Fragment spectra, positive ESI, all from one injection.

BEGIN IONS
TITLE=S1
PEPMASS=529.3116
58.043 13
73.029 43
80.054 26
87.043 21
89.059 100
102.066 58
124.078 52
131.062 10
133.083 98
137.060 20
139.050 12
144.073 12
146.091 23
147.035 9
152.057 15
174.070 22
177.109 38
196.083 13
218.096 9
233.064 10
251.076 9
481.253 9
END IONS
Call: By mass alone: 89.059 C4H9O2+, 87.043 C4H7O2+, 73.029 C3H5O2+. It comes off at 296 s.

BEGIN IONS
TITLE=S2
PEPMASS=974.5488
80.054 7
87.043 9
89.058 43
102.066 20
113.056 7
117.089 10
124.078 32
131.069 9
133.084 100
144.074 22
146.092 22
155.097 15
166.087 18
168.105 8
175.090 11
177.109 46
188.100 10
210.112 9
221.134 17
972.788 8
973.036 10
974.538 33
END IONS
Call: By mass alone: 89.058 C4H9O2+, 87.043 C4H7O2+. It comes off at 293 s.

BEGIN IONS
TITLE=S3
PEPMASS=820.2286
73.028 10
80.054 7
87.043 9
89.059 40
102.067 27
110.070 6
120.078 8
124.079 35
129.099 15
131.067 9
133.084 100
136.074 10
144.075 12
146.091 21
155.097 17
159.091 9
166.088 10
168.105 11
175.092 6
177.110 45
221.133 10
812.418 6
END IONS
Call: By mass alone: 89.059 C4H9O2+, 87.043 C4H7O2+, 73.028 C3H5O2+. It comes off at 288 s.

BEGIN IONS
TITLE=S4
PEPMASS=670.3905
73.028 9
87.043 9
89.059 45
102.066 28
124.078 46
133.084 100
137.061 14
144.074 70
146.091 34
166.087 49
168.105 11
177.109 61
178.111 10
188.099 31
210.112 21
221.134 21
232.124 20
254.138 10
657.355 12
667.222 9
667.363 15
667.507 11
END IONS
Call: By mass alone: 89.059 C4H9O2+, 87.043 C4H7O2+, 73.028 C3H5O2+. It comes off at 298 s.

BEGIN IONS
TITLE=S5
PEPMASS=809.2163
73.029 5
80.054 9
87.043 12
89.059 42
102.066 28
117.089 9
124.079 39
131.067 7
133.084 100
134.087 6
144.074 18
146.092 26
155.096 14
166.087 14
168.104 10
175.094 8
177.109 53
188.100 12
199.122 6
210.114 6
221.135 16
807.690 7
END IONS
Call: By mass alone: 89.059 C4H9O2+, 87.043 C4H7O2+, 73.029 C3H5O2+. It comes off at 286 s.

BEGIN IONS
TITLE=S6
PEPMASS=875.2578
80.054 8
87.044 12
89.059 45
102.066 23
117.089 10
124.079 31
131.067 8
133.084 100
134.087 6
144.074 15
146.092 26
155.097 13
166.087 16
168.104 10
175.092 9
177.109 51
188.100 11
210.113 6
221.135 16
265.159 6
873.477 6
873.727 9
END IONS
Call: By mass alone: 89.059 C4H9O2+, 87.044 C4H7O2+. It comes off at 289 s.

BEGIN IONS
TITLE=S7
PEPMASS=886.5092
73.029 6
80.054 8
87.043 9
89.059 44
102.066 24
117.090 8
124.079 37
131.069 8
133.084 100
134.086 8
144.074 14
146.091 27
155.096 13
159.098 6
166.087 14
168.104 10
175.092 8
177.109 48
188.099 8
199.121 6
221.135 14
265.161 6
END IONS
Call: By mass alone: 89.059 C4H9O2+, 87.043 C4H7O2+, 73.029 C3H5O2+. It comes off at 290 s.

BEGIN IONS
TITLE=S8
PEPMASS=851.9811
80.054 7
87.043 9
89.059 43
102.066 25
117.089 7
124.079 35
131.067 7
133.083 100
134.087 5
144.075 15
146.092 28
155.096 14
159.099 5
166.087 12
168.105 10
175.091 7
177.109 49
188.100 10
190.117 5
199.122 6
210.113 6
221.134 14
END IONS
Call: By mass alone: 89.059 C4H9O2+, 87.043 C4H7O2+. It comes off at 288 s.

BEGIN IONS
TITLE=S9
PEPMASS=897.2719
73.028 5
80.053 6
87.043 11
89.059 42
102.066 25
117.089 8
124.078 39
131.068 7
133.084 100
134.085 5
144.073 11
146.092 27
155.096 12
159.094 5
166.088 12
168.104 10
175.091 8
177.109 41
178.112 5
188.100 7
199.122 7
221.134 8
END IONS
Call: By mass alone: 89.059 C4H9O2+, 87.043 C4H7O2+. It comes off at 291 s.

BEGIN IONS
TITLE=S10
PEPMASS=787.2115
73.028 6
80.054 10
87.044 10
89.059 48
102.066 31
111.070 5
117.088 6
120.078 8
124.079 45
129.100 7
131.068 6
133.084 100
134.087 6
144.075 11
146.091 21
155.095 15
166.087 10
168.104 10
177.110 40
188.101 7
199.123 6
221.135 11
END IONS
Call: By mass alone: 89.059 C4H9O2+, 87.044 C4H7O2+, 73.028 C3H5O2+. It comes off at 286 s.

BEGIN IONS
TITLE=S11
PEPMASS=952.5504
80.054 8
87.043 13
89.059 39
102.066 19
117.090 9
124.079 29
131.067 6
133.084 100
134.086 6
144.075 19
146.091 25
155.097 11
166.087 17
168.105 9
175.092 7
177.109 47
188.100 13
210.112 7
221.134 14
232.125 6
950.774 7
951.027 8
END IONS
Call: By mass alone: 89.059 C4H9O2+, 87.043 C4H7O2+. It comes off at 292 s.

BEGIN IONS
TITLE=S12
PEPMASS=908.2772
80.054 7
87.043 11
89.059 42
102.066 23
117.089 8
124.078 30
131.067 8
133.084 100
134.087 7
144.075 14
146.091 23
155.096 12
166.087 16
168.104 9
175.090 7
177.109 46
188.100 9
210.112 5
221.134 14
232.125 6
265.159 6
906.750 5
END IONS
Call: By mass alone: 89.059 C4H9O2+, 87.043 C4H7O2+. It comes off at 291 s.

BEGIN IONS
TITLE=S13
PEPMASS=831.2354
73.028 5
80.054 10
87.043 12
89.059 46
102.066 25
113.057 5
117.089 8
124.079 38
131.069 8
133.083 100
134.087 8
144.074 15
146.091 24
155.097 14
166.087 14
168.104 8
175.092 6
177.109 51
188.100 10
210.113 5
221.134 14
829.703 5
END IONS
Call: By mass alone: 89.059 C4H9O2+, 87.043 C4H7O2+, 73.028 C3H5O2+. It comes off at 287 s.

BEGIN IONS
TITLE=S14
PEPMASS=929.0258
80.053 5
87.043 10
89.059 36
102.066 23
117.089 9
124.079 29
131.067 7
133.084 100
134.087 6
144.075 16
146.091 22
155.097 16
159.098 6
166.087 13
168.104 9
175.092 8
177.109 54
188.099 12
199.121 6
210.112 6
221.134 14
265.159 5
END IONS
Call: By mass alone: 89.059 C4H9O2+, 87.043 C4H7O2+. It comes off at 292 s.

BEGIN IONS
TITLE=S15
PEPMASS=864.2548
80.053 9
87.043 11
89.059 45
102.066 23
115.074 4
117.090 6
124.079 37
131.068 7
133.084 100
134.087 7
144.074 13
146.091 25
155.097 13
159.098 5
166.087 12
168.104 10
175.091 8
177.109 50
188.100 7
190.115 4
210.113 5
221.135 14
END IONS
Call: By mass alone: 89.059 C4H9O2+, 87.043 C4H7O2+. It comes off at 289 s.

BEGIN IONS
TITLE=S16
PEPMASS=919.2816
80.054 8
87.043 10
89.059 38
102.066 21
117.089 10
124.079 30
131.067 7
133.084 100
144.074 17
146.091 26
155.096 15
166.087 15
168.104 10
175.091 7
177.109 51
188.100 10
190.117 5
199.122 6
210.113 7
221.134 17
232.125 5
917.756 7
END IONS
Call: By mass alone: 89.059 C4H9O2+, 87.043 C4H7O2+. It comes off at 291 s.

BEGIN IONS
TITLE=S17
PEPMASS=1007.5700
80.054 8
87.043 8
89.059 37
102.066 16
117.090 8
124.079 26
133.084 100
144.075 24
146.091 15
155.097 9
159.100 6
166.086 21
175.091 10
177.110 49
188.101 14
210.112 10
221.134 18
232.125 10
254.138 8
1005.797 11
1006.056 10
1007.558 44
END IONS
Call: By mass alone: 89.059 C4H9O2+, 87.043 C4H7O2+. It comes off at 294 s.

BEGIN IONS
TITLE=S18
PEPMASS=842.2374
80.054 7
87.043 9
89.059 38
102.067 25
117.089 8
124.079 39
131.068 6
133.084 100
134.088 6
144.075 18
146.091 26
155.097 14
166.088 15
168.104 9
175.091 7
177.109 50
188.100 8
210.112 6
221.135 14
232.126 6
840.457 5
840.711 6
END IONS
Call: By mass alone: 89.059 C4H9O2+, 87.043 C4H7O2+. It comes off at 288 s.

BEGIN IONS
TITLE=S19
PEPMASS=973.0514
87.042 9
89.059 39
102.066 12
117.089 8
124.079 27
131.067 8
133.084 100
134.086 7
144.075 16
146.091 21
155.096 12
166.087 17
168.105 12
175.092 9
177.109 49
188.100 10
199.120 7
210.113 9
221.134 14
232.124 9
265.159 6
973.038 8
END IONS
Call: By mass alone: 89.059 C4H9O2+, 87.042 C4H7O2+. It comes off at 293 s.

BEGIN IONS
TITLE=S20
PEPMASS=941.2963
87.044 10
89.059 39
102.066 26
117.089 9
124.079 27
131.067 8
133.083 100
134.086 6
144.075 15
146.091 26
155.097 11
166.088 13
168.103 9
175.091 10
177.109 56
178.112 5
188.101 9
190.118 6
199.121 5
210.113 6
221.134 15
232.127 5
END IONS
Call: By mass alone: 89.059 C4H9O2+, 87.044 C4H7O2+. It comes off at 293 s.

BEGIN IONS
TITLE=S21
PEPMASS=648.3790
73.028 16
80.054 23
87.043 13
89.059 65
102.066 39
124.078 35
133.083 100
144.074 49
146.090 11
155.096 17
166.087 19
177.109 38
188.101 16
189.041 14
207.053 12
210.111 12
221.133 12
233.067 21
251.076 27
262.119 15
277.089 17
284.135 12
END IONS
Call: By mass alone: 89.059 C4H9O2+, 87.043 C4H7O2+, 73.028 C3H5O2+. It comes off at 296 s.

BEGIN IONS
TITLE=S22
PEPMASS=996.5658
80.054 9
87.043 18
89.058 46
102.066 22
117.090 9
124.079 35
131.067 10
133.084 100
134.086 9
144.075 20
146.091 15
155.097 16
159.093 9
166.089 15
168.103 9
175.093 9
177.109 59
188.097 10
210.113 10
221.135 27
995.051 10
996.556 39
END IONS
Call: By mass alone: 89.058 C4H9O2+, 87.043 C4H7O2+. It comes off at 294 s.

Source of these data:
Organism or sample type: Homo sapiens
Acquired on: impact
Sample: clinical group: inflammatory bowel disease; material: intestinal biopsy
Tags: IBD, Biopsy, GNPS, metabolomics
